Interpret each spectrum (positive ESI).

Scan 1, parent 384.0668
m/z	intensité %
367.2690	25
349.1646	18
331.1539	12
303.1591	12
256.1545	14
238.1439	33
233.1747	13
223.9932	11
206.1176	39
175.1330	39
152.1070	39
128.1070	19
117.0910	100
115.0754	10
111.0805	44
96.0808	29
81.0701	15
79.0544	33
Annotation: Small ions: 152.1070 C9H14NO+, 128.1070 C7H14NO+, 117.0910 C6H13O2+, 115.0754 C6H11O2+, 111.0805 C7H11O+, 96.0808 C6H10N+, 81.0701 C6H9+, 79.0544 C6H7+. Formula candidates: C17H19ClNO5S+, score 0.18. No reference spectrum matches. It comes off at 6.4 min.

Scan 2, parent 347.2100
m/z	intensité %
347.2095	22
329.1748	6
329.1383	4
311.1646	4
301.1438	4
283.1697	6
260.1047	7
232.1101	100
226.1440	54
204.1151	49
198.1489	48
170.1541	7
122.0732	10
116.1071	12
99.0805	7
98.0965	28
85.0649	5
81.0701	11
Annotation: Tentative composition C21H28N2NaO+. This ion alone may not settle the call. It comes off at 6.5 min.
Assigned peaks: 81.0701: C6H9+; 85.0649: C5H9O+; 98.0965: C6H12N+; 99.0805: C6H11O+; 116.1071: C6H14NO+; 122.0732: C8H10O+•; 170.1541: C10H20NO+ (C11H8NNa lost); 226.1440: C13H19N2Na+•; 232.1101: C15H15NNa+ (C6H13NO lost); 260.1047: C16H15NNaO+ (C5H13N lost); 347.2095: C21H28N2NaO+ (precursor)

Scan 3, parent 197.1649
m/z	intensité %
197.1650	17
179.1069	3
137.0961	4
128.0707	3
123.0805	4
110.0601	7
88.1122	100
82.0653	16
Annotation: Ion C11H21N2O+, likely [M+H]+ of C11H20N2O; structure open. It comes off at 6.5 min.
Assigned peaks: 82.0653: C5H8N+ (C6H13NO lost); 88.1122: C5H14N+ (C6H7NO lost); 110.0601: C6H8NO+ (C5H13N lost); 137.0961: C9H13O+ (C2H8N2 lost); 197.1650: C11H21N2O+ (precursor)

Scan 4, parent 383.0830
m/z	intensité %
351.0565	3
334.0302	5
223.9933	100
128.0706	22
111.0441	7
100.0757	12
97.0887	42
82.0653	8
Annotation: Small ions: 128.0706 C6H10NO2+, 111.0441 C6H7O2+, 100.0757 C5H10NO+, 82.0653 C5H8N+. Formula candidates: C17H20ClN2O4S+, score 0.45. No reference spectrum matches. It comes off at 6.6 min.

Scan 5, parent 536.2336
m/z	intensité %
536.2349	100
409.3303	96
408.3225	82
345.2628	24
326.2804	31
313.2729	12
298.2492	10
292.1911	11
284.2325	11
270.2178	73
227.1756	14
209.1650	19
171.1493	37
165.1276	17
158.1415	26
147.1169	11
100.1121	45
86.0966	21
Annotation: Small ions: 171.1493 C9H19N2O+, 165.1276 C11H17O+, 147.1169 C11H15+, 100.1121 C6H14N+, 86.0966 C5H12N+. Formula: undetermined. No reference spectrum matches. It comes off at 6.6 min.

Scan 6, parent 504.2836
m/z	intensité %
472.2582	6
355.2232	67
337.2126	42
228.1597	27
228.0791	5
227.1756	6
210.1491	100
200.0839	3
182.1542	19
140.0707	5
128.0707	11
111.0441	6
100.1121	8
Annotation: Small ions: 140.0707 C7H10NO2+, 128.0707 C6H10NO2+, 111.0441 C6H7O2+, 100.1121 C6H14N+. Formula: undetermined. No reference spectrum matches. It comes off at 6.6 min.

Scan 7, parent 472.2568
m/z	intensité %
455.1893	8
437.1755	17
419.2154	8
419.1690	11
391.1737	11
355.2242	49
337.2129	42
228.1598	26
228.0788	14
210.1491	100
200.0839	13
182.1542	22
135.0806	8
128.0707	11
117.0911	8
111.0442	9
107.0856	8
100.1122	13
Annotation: Small ions: 135.0806 C9H11O+, 128.0707 C6H10NO2+, 117.0911 C6H13O2+, 111.0442 C6H7O2+, 107.0856 C8H11+, 100.1122 C6H14N+. Formula: undetermined. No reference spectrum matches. It comes off at 6.6 min.

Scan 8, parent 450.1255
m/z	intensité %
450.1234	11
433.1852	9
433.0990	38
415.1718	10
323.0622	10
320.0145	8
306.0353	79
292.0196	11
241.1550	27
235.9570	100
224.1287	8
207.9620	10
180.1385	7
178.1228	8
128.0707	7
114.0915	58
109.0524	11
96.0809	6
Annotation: Losses from the precursor: NH3 to 433.0990. Small ions: 128.0707 C6H10NO2+, 114.0915 C6H12NO+, 96.0809 C6H10N+. Formula candidates: C21H25ClN3O4S+, score 0.29. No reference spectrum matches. It comes off at 6.7 min.

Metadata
Source given for the study: environmental samples
Acquired on: Q Exactive
Study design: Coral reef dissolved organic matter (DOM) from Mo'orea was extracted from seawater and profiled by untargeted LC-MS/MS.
Material: seawater DOM (PPL extract)
Method: Q Exactive LC-MS/MS, PPL extract
Setting: coral reef, Mo'orea
Dataset: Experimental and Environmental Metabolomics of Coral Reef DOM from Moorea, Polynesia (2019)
